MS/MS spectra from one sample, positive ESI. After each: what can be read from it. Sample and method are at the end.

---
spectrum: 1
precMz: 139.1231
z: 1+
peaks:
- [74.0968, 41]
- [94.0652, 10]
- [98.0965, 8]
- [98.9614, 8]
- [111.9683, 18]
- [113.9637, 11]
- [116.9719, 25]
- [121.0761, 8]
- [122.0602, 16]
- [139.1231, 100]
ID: Tentative composition C8H15N2+. Observed at 4.9 min.

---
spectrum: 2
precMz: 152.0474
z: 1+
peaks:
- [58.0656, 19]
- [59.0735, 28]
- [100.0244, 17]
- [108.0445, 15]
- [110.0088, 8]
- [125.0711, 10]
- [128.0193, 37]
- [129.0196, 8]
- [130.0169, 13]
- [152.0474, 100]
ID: Ion formula C6H11KNO+; adduct and structure open. Another ion of the same compound would help confirm this. Observed at 4.8 min.

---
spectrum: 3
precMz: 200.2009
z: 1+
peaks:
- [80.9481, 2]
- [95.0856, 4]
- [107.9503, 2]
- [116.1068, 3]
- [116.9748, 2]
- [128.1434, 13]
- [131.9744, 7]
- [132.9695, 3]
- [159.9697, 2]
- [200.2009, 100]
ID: Ion C12H26NO+, likely [M+H]+ of C12H25NO; structure open. Observed at 4.9 min.

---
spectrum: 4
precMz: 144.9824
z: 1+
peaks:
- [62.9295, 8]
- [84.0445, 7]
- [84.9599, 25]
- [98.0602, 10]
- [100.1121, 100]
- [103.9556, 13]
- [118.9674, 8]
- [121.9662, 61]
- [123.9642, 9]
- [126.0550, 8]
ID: Likely inorganic or metal-containing ion. This scan alone may not settle the call. Observed at 5.0 min.

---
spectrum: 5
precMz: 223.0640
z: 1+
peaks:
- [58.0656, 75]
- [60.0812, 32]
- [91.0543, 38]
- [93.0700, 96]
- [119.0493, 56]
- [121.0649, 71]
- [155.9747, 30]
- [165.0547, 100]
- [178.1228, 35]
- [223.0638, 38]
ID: Low-mass fragments fit 121.0649 C8H9O+, 93.0700 C7H9+, 91.0543 C7H7+, 58.0656 C3H8N+. Commonly read as 91.0543 (benzyl or tropylium), though other structures fit. Observed at 4.9 min.

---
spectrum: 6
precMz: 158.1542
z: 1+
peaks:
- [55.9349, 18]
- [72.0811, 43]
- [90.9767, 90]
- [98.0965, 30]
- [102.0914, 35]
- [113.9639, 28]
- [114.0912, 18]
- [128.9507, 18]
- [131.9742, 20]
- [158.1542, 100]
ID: Ion C9H20NO+, likely [M+H]+ of C9H19NO; structure open. Observed at 5.0 min.

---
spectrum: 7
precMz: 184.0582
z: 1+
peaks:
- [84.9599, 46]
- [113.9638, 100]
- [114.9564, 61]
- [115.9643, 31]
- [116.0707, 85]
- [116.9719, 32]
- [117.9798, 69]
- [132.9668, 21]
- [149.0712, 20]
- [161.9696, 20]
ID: Tentative composition C6H11NNaO4+. This scan alone may not settle the call. Some main peaks are unassigned, so the spectrum may be mixed. Observed at 5.1 min.

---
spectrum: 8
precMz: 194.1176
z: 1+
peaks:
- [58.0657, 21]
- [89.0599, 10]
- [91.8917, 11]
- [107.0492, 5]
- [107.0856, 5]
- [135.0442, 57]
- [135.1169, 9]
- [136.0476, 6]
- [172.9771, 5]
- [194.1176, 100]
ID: Tentative composition C11H16NO2+. Observed at 5.0 min.
Peak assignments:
- 58.0657 C3H8N+
- 107.0492 C7H7O+ (loss of C4H9NO)
- 107.0856 C8H11+ (loss of C3H5NO2)
- 135.0442 C8H7O2+ (loss of C3H9N)
- 135.1169 C10H15+ (loss of CHNO2)
- 194.1176 C11H16NO2+ (precursor)
Chance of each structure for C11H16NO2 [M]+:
- 0.42 (3-carboxyphenyl)methyl-trimethylazanium, C[N+](C)(C)Cc1cccc(C(=O)O)c1
- 0.05 (4-carboxyphenyl)methyl-trimethylazanium, C[N+](C)(C)Cc1ccc(C(=O)O)cc1
- 0.53 something else

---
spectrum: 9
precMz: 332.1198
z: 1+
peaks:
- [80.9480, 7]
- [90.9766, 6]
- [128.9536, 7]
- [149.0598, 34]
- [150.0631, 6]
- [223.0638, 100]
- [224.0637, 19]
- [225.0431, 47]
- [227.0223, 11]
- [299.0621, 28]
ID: Likely siloxane background ion. Observed at 4.9 min.

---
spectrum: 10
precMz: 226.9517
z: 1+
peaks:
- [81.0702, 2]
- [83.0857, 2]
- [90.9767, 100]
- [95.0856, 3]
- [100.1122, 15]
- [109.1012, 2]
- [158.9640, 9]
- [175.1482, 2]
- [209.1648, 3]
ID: Likely salt cluster ion: C3H3O6Na4+. Observed at 5.1 min.

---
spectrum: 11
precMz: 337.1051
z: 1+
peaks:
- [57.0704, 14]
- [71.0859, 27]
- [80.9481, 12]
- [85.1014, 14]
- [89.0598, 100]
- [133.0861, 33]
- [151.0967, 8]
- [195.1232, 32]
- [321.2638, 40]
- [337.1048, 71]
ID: [M+Na]+ of C18H18O5, probably Diethylene glycol dibenzoate, O=C(OCCOCCOC(=O)c1ccccc1)c1ccccc1. Another ion of the same compound would help confirm this. Observed at 4.9 min.
Peak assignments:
- 57.0704 C4H9+
- 71.0859 C5H11+
- 85.1014 C6H13+
- 337.1048 C18H18NaO5+ (precursor)

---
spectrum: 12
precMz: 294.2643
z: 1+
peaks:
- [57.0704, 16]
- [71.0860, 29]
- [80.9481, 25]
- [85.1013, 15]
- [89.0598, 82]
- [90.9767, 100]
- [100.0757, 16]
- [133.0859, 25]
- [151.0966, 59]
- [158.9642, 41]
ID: Ion C15H36NO4+, likely [M+NH4]+ of C15H32O4; structure open. Observed at 4.9 min.
Peak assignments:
- 57.0704 C4H9+
- 71.0860 C5H11+
- 85.1013 C6H13+
- 151.0966 C6H15O4+
Chance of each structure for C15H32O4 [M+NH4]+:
- 0.44 2-[2-(2-nonoxyethoxy)ethoxy]ethanol, CCCCCCCCCOCCOCCOCCO
- 0.03 2-[2-[2-(7-methyloctoxy)ethoxy]ethoxy]ethanol, CC(C)CCCCCCOCCOCCOCCO
- 0.03 2-[2-[2-(6-methyloctoxy)ethoxy]ethoxy]ethanol, CCC(C)CCCCCOCCOCCOCCO
- 0.03 2-[2-[2-(2-methyloctoxy)ethoxy]ethoxy]ethanol, CCCCCCC(C)COCCOCCOCCO
- 0.47 something else

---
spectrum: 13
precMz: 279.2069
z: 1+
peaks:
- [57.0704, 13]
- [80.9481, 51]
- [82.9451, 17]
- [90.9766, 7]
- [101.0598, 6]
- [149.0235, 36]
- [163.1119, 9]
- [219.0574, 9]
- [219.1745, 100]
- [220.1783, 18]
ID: Ion formula C16H27N2O2+; adduct and structure open. This scan alone may not settle the call. Observed at 5.0 min.

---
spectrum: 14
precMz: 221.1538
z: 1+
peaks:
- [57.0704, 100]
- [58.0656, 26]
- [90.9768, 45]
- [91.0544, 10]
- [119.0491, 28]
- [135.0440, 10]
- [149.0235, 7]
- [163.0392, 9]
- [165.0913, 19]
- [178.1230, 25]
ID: [M+H]+ of C14H20O2, probably 2,6-Di-tert-butyl-1,4-benzoquinone, CC(C)(C)C1=CC(=O)C=C(C(C)(C)C)C1=O. Observed at 5.1 min.
Peak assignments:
- 57.0704 C4H9+
- 91.0544 C7H7+
- 119.0491 C8H7O+
- 135.0440 C8H7O2+ (loss of C6H14)
- 165.0913 C10H13O2+ (loss of C4H8)
Chance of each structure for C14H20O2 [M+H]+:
- 0.82 2,6-Di-tert-butyl-1,4-benzoquinone, CC(C)(C)C1=CC(=O)C=C(C(C)(C)C)C1=O
- 0.07 CC(C)(C)C1=CC(=O)C(C(C)(C)C)=CC1=O
- 0.11 something else

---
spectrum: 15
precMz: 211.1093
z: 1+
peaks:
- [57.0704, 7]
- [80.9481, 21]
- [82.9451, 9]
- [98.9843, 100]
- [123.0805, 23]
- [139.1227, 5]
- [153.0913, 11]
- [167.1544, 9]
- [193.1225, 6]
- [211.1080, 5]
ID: Tentatively Di-n-butyl phosphate, CCCCOP(=O)(O)OCCCC or a related isomer (C8H19O4P, [M+H]+). This scan alone may not settle the call. Observed at 5.1 min.
Peak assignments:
- 57.0704 C4H9+
- 98.9843 H4O4P+
- 123.0805 C8H11O+ (loss of H9O3P)
- 211.1080 C8H20O4P+ (precursor)
Chance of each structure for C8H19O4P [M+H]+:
- 0.37 Di-n-butyl phosphate, CCCCOP(=O)(O)OCCCC
- 0.07 2-Ethylhexyl dihydrogen phosphate, CCCCC(CC)COP(=O)(O)O
- 0.05 Octyl dihydrogen phosphate, CCCCCCCCOP(=O)(O)O
- 0.51 something else

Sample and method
Acquired on: Q Exactive
Sample: run type: blank; method: solvent blank
